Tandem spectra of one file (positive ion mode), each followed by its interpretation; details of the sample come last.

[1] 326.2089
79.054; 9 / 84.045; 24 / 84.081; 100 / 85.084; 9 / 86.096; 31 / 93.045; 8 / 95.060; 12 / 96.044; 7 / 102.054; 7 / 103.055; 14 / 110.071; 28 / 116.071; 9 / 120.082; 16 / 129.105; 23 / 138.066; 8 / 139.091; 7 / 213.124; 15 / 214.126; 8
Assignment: Small ions: 120.082 C8H10N+, 116.071 C5H10NO2+, 103.055 C8H7+, 102.054 C4H8NO2+, 86.096 C5H12N+, 84.081 C5H10N+, 84.045 C4H6NO+, 79.054 C6H7+. Often a marker: 120.082 (phenylalanine immonium), 86.096 (leucine or isoleucine immonium), 84.081 (lysine or pipecolate immonium); isomers are possible. Tentative formulas, best first: C16H28N3O4+ 0.19. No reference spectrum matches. Retention time: 2.3 min.

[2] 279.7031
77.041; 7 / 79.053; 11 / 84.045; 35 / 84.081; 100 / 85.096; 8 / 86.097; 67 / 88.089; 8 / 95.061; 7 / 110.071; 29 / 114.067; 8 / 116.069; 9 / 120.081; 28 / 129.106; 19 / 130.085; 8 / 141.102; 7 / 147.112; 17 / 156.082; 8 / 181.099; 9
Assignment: No formula scored well. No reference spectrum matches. Retention time: 2.3 min.

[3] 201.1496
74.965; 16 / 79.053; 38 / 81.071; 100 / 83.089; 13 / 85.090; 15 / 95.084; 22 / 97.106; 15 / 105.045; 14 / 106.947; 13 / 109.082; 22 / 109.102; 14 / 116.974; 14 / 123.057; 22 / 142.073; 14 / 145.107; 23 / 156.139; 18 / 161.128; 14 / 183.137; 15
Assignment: C11H21O3+; most likely C11H20O3 as [M+H]+. No structure assigned. Some main peaks are unassigned, so the spectrum may be mixed. Retention time: 3.3 min.

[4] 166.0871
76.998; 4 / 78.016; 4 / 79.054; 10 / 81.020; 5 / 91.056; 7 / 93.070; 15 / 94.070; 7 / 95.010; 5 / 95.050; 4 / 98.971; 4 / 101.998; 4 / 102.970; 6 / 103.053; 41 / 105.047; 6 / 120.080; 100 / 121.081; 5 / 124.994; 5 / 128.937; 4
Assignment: Likely Phenylalanine, NC(Cc1ccccc1)C(=O)O (C9H11NO2, [M+H]+). Estimated probability 0.74. Retention time: 1.9 min.
Ranked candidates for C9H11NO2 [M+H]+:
- Phenylalanine, NC(Cc1ccccc1)C(=O)O 74%
- not listed 26%
Annotated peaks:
- 79.054: C6H7+ from *c1ccccc1
- 93.070: C7H9+ from *Cc1ccccc1
- 103.053: C8H7+ (loss of CH5NO2)
- 120.080: C8H10N+ phenylalanine immonium

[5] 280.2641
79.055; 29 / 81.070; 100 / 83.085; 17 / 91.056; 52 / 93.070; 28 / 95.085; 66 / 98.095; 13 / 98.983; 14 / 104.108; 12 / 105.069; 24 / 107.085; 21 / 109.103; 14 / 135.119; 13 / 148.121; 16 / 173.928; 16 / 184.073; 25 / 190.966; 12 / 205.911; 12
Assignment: Tentatively the lipid FA 18:2 amide (C18H33NO, [M+H]+). Estimated probability 0.56. Retention time: 3.7 min.
Annotated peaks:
- 79.055: C6H7+
- 81.070: C6H9+ (loss of C12H25NO)
- 83.085: C6H11+ (loss of C12H23NO)
- 91.056: C7H7+ (loss of C11H27NO)
- 93.070: C7H9+ (loss of C11H25NO)
- 95.085: C7H11+ (loss of C11H23NO)
- 98.095: C6H12N+ (loss of C12H22O)
- 104.108: C5H14NO+ (loss of C13H20)
- 105.069: C8H9+ (loss of C10H25NO)
- 107.085: C8H11+ (loss of C10H23NO)

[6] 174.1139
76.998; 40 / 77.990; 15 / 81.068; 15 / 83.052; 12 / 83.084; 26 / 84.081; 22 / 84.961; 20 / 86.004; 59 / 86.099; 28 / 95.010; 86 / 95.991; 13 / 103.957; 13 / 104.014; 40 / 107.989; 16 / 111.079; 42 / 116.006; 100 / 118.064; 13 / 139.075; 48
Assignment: Best ion formula, uncertain: C8H16NO3+. Some main peaks are unassigned, so the spectrum may be mixed. Retention time: 2.3 min.

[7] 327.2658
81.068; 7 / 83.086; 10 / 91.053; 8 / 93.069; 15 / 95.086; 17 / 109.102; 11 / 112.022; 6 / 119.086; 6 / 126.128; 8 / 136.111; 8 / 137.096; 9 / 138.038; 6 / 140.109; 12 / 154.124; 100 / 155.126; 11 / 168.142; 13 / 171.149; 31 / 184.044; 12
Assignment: Small ions: 126.128 C8H16N+, 119.086 C9H11+, 109.102 C8H13+, 95.086 C7H11+, 83.086 C6H11+. Tentative formulas, best first: C18H35N2O3+ 0.50. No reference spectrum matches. Retention time: 2.6 min.

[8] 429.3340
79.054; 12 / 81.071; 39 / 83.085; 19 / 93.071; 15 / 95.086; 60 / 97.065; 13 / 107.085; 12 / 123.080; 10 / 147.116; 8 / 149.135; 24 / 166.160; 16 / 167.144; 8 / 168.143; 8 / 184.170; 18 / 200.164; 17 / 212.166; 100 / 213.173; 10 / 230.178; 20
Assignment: Tentative formulas, best first: C23H45N2O5+ 0.50. Top candidate: [M+H]+ of C23H44N2O5. If C23H45N2O5+: peaks explained: 212.166 C12H22NO2+, 200.164 C11H22NO2+, 184.170 C11H22NO+, 167.144 C11H19O+, 166.160 C11H20N+, 147.116 C11H15+, 123.080 C8H11O+, 107.085 C8H11+, 97.065 C6H9O+, 95.086 C7H11+, 93.071 C7H9+, 83.085 C6H11+, 81.071 C6H9+, 79.054 C6H7+. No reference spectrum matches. Retention time: 2.8 min.

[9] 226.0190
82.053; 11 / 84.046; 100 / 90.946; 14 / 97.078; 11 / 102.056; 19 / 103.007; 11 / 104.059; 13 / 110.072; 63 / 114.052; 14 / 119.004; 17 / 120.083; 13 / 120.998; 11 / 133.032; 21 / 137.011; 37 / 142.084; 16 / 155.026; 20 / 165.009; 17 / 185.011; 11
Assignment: Small ions: 84.046 C4H6NO+. Often a marker: 84.046 (glutamate or glutamine fragment); isomers are possible. No formula scored well. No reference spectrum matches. Retention time: 0.8 min.

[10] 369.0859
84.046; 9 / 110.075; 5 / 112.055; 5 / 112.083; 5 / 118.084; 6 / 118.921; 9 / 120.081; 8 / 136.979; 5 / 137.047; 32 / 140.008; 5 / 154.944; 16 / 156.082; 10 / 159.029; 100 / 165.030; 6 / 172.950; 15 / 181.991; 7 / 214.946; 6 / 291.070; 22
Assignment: Small ions: 156.082 C11H10N+, 120.081 C8H10N+, 84.046 C4H6NO+. No formula scored well. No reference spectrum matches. Retention time: 0.7 min.

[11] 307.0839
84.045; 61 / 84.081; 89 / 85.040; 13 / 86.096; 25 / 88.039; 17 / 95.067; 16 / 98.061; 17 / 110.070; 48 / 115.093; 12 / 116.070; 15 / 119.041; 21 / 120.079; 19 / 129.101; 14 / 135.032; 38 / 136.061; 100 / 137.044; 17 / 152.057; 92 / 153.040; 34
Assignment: Small ions: 116.070 C5H10NO2+, 88.039 C3H6NO2+, 86.096 C5H12N+, 85.040 C3H5N2O+, 84.081 C5H10N+, 84.045 C4H6NO+. Often a marker: 86.096 (leucine or isoleucine immonium), 84.081 (lysine or pipecolate immonium), 84.045 (glutamate or glutamine fragment); isomers are possible. No formula scored well. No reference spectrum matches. Retention time: 2.3 min.

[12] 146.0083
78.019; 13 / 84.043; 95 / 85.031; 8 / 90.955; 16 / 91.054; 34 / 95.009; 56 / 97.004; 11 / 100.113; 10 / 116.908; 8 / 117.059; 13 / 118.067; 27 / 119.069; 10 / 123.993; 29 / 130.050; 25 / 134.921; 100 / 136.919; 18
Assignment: No formula scored well. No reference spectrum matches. Retention time: 1.0 min.

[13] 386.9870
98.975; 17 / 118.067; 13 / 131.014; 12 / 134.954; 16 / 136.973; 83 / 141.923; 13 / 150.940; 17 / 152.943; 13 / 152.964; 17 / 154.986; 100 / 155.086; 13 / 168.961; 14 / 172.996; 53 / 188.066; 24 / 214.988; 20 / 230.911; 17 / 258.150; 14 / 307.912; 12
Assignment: Small ions: 155.086 C12H11+. No formula scored well. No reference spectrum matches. Retention time: 1.2 min.

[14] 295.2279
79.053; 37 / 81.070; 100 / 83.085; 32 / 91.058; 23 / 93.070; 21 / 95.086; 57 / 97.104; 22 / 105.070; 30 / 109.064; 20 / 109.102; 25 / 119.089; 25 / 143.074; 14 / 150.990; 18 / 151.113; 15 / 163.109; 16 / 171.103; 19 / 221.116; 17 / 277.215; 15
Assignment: Ion formula C18H31O3+; adduct and structure open. Retention time: 3.5 min.

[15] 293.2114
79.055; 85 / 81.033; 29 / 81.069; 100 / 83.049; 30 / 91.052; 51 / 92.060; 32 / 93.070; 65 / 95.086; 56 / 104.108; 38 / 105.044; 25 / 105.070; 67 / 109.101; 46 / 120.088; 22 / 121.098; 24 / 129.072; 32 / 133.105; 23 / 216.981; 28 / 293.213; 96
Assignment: Best ion formula, uncertain: C18H29O3+. Retention time: 3.8 min.

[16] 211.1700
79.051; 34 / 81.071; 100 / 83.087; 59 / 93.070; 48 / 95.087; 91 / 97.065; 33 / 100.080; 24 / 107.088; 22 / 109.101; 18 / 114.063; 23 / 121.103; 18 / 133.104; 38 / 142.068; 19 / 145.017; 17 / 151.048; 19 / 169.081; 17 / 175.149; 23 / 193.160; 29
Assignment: Ion formula C13H23O2+; adduct and structure open. Retention time: 3.1 min.

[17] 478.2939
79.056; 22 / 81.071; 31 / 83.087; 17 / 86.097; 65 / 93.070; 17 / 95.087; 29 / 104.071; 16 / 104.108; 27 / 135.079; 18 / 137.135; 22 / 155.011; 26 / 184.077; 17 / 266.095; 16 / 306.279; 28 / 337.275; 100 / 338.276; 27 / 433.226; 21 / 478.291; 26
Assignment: Best ion formula, uncertain: C23H45NO7P+. Estimated probability 0.58. Retention time: 3.8 min.
Annotated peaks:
- 79.056: C6H7+
- 81.071: C6H9+
- 83.087: C6H11+
- 86.097: C5H12N+
- 93.070: C7H9+
- 95.087: C7H11+
- 104.071: C4H10NO2+
- 104.108: C5H14NO+
- 135.079: C9H11O+
- 155.011: C3H8O5P+
- 184.077: C12H10NO+
- 306.279: C20H36NO+ (loss of C3H9O6P)
- 337.275: C21H37O3+ (loss of C2H8NO4P)
- 478.291: C23H45NO7P+ precursor

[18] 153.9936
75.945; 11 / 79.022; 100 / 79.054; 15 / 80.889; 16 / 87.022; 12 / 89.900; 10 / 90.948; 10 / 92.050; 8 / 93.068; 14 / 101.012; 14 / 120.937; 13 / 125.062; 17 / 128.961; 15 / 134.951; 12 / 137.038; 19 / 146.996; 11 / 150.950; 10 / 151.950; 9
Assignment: Precursor loses C6H6 to 75.945. No formula scored well. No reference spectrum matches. Retention time: 1.2 min.

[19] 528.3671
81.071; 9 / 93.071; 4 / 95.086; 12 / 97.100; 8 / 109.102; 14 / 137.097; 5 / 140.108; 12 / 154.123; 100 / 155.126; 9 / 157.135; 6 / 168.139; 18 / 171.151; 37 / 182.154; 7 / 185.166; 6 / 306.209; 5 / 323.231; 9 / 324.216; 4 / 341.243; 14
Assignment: Small ions: 171.151 C9H19N2O+, 157.135 C8H17N2O+, 140.108 C8H14NO+, 109.102 C8H13+, 97.100 C7H13+, 95.086 C7H11+, 81.071 C6H9+. No formula scored well. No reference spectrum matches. Retention time: 2.7 min.

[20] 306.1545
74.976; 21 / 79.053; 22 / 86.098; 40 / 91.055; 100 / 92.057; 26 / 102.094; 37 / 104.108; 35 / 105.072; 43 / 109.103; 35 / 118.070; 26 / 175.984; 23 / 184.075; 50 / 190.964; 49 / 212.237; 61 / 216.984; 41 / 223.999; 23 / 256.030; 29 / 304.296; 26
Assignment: Small ions: 109.103 C8H13+, 104.108 C5H14NO+, 91.055 C7H7+, 86.098 C5H12N+. Often a marker: 104.108 (choline), 91.055 (benzyl or tropylium); isomers are possible. No formula scored well. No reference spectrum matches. Retention time: 3.8 min.

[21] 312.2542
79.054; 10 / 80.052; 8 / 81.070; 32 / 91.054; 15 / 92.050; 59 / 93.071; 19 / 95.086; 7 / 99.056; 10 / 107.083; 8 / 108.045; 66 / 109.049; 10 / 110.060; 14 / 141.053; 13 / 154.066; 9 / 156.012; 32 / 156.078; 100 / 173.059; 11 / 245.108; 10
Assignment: Tentative formulas, best first: C18H34NO3+ 0.51. Top candidate: [M+H]+ of C18H33NO3. If C18H34NO3+: peaks explained: 110.060 C6H8NO+, 108.045 C6H6NO+, 95.086 C7H11+, 93.071 C7H9+, 92.050 C6H6N+, 91.054 C7H7+, 81.070 C6H9+, 79.054 C6H7+. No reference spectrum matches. Retention time: 3.2 min.

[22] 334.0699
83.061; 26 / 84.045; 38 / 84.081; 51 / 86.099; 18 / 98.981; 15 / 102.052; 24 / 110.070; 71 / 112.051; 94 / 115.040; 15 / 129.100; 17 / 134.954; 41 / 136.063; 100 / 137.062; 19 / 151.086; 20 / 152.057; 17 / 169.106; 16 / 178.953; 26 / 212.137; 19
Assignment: Small ions: 84.081 C5H10N+, 84.045 C4H6NO+, 83.061 C4H7N2+. Often a marker: 84.081 (lysine or pipecolate immonium), 84.045 (glutamate or glutamine fragment); isomers are possible. No formula scored well. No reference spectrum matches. Retention time: 2.3 min.

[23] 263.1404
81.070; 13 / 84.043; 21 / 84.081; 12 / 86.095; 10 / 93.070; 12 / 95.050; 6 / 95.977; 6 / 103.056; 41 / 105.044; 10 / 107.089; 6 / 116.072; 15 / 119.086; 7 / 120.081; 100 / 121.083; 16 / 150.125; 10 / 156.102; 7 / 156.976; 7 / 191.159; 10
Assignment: Best ion formula, uncertain: C14H19N2O3+. Estimated probability 0.53. Retention time: 2.4 min.
Annotated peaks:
- 81.070: C6H9+ (loss of C8H10N2O3)
- 84.081: C5H10N+ (loss of C9H9NO3)
- 93.070: C7H9+ (loss of C7H10N2O3)
- 95.050: C6H7O+ (loss of C8H12N2O2)
- 103.056: C8H7+ (loss of C6H12N2O3)
- 105.044: C6H5N2+ (loss of C8H14O3)
- 116.072: C5H10NO2+ (loss of C9H9NO)
- 119.086: C9H11+ (loss of C5H8N2O3)
- 120.081: C8H10N+ (loss of C6H9NO3)
- 156.102: C8H14NO2+ (loss of C6H5NO)

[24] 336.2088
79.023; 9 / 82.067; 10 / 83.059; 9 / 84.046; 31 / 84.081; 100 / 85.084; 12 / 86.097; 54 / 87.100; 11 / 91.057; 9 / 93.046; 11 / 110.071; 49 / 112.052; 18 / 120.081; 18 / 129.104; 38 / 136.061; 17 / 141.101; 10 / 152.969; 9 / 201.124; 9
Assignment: Small ions: 129.104 C6H13N2O+, 120.081 C8H10N+, 86.097 C5H12N+, 84.081 C5H10N+, 84.046 C4H6NO+, 82.067 C5H8N+. Often a marker: 120.081 (phenylalanine immonium), 86.097 (leucine or isoleucine immonium), 84.081 (lysine or pipecolate immonium); isomers are possible. No formula scored well. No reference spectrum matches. Retention time: 2.3 min.

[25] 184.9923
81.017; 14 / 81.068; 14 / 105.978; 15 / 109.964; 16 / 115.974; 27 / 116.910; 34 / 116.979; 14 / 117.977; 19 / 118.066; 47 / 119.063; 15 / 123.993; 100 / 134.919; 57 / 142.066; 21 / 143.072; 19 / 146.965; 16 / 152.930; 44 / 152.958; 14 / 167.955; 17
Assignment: No formula scored well. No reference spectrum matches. Retention time: 1.8 min.

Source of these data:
Source: Mus musculus
Acquired on: maXis
Preparation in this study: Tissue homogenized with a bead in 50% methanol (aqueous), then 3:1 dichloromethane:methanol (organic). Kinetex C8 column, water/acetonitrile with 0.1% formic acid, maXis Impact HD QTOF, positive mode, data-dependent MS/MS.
Material: footpad tissue
Title: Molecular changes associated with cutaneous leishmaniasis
Tags: Leishmania major, cutaneous leishmaniasis, footpads, cell culture, parasite
